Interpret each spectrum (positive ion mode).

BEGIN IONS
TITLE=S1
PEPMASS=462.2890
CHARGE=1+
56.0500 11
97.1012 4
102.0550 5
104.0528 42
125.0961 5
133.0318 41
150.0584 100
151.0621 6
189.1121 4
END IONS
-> Best ion formula, uncertain: C23H44NO6S+. Retention time: 175 s.

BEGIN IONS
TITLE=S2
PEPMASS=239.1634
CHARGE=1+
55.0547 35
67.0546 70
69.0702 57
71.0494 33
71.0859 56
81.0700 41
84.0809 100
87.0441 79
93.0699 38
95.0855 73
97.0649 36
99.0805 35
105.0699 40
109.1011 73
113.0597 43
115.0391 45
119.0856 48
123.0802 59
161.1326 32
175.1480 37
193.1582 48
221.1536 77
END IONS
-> Precursor loses H2O to 221.1536, CH2O2 to 193.1582, CH2O2 + H2O to 175.1480. By mass alone: 109.1011 C8H13+, 95.0855 C7H11+, 87.0441 C4H7O2+. No confident formula. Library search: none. Retention time: 172 s.

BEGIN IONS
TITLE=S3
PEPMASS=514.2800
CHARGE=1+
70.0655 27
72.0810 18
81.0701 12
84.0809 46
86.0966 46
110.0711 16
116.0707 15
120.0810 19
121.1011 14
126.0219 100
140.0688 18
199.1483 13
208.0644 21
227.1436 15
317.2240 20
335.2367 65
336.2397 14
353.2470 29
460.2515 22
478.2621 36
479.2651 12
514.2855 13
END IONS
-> Precursor loses 2 H2O to 478.2621, 3 H2O to 460.2515. C26H44NO7S+; most likely C26H43NO7S as [M+H]+. No structure assigned. Class: Steroids and steroid derivatives. Retention time: 180 s.
Possible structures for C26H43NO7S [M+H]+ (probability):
- CC(CCC(=O)NCCS(=O)(=O)O)C1CCC2C3C(=O)C(O)C4CC(O)CCC4(C)C3CCC12C (in silico), p=0.06
- 7-oxo-taurodeoxycholate, CC(CCC(=O)NCCS(=O)(=O)O)C1CCC2C3C(=O)CC4CC(O)CCC4(C)C3CC(O)C12C, p=0.06
- something else, p=0.88

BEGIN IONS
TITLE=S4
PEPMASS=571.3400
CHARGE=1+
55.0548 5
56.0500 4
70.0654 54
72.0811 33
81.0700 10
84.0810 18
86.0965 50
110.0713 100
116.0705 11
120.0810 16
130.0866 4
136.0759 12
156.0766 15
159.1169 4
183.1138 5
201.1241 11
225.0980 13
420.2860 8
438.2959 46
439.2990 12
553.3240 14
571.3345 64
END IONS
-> By mass alone: 86.0965 C5H12N+, 72.0811 C4H10N+, 70.0654 C4H8N+. No confident formula. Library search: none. Retention time: 178 s.

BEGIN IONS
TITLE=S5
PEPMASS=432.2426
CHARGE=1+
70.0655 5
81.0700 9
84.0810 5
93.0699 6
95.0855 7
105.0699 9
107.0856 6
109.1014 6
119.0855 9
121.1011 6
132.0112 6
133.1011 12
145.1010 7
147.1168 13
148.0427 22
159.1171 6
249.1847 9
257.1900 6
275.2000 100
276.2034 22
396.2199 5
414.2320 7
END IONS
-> By mass alone: 147.1168 C11H15+, 133.1011 C10H13+, 119.0855 C9H11+. Tentative formulas, best first: C21H38NO6S+ (score 0.38, explains 93%). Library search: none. Retention time: 180 s.

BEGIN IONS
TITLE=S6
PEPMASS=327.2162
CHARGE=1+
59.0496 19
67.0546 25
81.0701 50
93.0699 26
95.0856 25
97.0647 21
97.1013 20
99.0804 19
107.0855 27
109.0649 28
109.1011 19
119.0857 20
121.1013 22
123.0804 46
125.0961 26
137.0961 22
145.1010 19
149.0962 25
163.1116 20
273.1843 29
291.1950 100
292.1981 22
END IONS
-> Precursor loses 2 H2O to 291.1950, 3 H2O to 273.1843. By mass alone: 107.0855 C8H11+, 93.0699 C7H9+, 81.0701 C6H9+. No confident formula. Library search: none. Retention time: 172 s.

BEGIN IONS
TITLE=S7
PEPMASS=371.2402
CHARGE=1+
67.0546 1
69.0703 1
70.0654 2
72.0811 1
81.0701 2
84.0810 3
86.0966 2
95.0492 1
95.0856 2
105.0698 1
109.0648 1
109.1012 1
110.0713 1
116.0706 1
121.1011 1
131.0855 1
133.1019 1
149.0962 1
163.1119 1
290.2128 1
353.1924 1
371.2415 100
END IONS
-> By mass alone: 86.0966 C5H12N+, 84.0810 C5H10N+, 70.0654 C4H8N+. No confident formula. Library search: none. Retention time: 175 s.

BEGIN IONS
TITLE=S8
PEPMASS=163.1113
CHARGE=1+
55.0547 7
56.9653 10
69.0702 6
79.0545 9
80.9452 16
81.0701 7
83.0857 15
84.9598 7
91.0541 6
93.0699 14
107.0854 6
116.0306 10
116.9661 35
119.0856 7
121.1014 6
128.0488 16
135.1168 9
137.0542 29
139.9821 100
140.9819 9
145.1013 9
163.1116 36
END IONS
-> Best ion formula, uncertain: C11H15O+. Possibly formed in the source. Some main peaks are unassigned, so the spectrum may be mixed. Retention time: 179 s.

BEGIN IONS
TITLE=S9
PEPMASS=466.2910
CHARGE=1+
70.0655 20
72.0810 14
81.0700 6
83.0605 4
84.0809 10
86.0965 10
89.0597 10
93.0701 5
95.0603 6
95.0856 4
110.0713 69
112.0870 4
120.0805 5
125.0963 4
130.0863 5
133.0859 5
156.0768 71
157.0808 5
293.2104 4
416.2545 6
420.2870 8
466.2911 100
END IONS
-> Precursor loses CH2O2 to 420.2870. Best ion formula, uncertain: C24H40N3O6+. Retention time: 173 s.

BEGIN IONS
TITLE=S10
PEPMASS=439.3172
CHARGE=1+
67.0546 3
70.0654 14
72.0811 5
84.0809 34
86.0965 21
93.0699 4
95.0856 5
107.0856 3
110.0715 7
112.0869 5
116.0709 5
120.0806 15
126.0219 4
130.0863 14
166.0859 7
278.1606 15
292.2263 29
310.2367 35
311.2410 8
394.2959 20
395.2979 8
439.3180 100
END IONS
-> Precursor loses CH3NO to 394.2959. By mass alone: 120.0806 C8H10N+, 86.0965 C5H12N+, 84.0809 C5H10N+. Tentative formulas, best first: C24H43N2O5+ (score 0.33, explains 92%). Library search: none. Retention time: 173 s.

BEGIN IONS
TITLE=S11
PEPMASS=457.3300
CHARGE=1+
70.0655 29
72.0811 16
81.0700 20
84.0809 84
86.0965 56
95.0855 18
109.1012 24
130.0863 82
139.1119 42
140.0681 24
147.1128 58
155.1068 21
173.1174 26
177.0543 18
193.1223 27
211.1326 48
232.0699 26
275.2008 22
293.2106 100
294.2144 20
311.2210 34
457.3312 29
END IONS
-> Best ion formula, uncertain: C24H45N2O6+. Retention time: 178 s.

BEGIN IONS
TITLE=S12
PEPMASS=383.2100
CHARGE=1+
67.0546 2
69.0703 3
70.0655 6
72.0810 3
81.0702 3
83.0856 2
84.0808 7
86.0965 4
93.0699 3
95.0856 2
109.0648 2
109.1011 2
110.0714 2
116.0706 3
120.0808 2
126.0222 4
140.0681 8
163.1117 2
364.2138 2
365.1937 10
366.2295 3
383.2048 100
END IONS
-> By mass alone: 86.0965 C5H12N+, 84.0808 C5H10N+, 70.0655 C4H8N+. No confident formula. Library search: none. Retention time: 181 s.

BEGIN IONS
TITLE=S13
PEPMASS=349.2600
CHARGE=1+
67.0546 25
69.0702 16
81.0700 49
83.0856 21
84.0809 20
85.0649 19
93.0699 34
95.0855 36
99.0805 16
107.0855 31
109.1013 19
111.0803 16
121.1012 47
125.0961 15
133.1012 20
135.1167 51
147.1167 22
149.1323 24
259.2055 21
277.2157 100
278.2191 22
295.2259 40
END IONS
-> By mass alone: 135.1167 C10H15+, 95.0855 C7H11+, 81.0700 C6H9+. Tentative formulas, best first: C19H33N4O2+ (score 0.19, explains 96%). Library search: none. Retention time: 175 s.

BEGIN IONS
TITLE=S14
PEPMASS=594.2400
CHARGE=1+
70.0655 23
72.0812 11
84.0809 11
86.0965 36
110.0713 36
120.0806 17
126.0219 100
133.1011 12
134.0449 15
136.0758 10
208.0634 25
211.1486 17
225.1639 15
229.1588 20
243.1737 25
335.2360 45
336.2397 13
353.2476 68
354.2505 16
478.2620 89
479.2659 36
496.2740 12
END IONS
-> C26H44NO10S2+; most likely C26H43NO10S2 as [M+H]+. No structure assigned. Class: Steroids and steroid derivatives. Retention time: 176 s.
Possible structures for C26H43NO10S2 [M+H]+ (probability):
- CC(CCC(=O)NCCS(=O)(=O)O)C1CCC2C3C(OS(=O)(=O)O)CC4CC(=O)CCC4(C)C3CC(O)C12C (in silico), p=0.08
- CC(CCC(=O)NCCS(=O)(=O)O)C1CCC2C3C(O)C=C4CC(OS(=O)(=O)O)CCC4(C)C3CC(O)C12C, p=0.07
- CC(CCC(=O)NCCS(=O)(=O)O)C1CCC2C3C(O)CC4CC(=O)CCC4(C)C3CC(OS(=O)(=O)O)C12C (in silico), p=0.06
- something else, p=0.79

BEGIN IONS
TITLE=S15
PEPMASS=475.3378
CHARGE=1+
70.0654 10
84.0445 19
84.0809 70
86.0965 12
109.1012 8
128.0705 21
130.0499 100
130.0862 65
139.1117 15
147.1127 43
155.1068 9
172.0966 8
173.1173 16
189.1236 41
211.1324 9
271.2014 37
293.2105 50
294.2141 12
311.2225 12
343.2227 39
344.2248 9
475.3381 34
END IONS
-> Best ion formula, uncertain: C24H47N2O7+. Retention time: 175 s.

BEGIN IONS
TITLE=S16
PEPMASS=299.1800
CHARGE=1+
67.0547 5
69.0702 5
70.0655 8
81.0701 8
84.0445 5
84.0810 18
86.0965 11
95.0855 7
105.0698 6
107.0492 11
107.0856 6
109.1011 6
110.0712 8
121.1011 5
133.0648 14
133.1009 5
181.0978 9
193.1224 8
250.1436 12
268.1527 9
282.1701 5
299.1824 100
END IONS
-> By mass alone: 86.0965 C5H12N+, 84.0810 C5H10N+, 81.0701 C6H9+. No confident formula. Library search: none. Retention time: 181 s.

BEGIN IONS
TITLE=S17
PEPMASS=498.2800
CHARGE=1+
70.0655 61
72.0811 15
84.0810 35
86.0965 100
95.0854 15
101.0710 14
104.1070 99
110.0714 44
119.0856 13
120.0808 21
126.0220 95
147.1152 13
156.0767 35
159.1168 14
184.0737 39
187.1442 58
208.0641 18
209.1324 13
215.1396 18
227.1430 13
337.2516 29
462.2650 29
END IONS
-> By mass alone: 104.1070 C5H14NO+, 86.0965 C5H12N+, 70.0655 C4H8N+. Tentative formulas, best first: C24H40N3O8+ (score 0.11, explains 92%). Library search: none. Retention time: 180 s.

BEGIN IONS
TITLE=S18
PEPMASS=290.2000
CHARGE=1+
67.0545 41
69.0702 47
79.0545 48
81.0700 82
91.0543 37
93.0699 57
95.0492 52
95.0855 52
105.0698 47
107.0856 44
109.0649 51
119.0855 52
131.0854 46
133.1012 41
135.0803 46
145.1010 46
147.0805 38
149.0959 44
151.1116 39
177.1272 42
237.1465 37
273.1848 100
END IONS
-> By mass alone: 95.0855 C7H11+, 81.0700 C6H9+, 79.0545 C6H7+. No confident formula. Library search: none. Retention time: 179 s.

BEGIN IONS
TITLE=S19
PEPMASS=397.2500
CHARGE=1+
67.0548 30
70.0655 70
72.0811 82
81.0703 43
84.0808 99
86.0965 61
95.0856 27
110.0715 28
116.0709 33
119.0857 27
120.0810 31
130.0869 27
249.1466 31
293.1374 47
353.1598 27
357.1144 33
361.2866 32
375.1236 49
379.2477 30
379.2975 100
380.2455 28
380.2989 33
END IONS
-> By mass alone: 84.0808 C5H10N+, 72.0811 C4H10N+, 70.0655 C4H8N+. No confident formula. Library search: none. Retention time: 177 s.

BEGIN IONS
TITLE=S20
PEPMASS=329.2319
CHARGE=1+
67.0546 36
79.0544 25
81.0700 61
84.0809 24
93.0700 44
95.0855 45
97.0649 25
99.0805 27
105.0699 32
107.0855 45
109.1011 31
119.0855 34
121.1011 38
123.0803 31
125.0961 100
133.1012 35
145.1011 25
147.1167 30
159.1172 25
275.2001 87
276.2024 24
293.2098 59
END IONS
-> Precursor loses 2 H2O to 293.2098, 3 H2O to 275.2001. By mass alone: 107.0855 C8H11+, 95.0855 C7H11+, 81.0700 C6H9+. No confident formula. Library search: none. Retention time: 182 s.

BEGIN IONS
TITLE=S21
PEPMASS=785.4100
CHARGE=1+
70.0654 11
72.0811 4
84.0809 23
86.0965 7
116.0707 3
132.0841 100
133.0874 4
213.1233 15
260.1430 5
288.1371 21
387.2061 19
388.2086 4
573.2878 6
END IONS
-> By mass alone: 86.0965 C5H12N+, 84.0809 C5H10N+, 70.0654 C4H8N+. No confident formula. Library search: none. Retention time: 177 s.

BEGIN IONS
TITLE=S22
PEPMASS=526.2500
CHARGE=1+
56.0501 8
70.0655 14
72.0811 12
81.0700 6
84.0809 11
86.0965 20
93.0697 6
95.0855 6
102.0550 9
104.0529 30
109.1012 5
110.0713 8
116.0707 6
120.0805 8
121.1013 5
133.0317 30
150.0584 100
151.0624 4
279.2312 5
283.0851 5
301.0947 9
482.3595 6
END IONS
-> Best ion formula, uncertain: C26H37N3NaO7+. Another ion of the same compound would help confirm this. Some main peaks are unassigned, so the spectrum may be mixed. Retention time: 180 s.

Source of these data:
Organism or sample type: Mus musculus
MS platform: Q Exactive
Preparation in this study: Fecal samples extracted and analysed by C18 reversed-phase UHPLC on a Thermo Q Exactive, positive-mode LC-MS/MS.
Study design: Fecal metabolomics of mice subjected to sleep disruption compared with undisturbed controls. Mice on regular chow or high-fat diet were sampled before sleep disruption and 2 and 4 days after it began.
Run details: method: C18 RP UHPLC, Q Exactive, positive mode; latitude and longitude as deposited: 42.06 N, 87.67 W; medium: regular chow diet; strain: C57BL/6N; material: feces; time: before sleep disruption; treatment: control (no sleep disruption)
Project: ONR MouseStudy
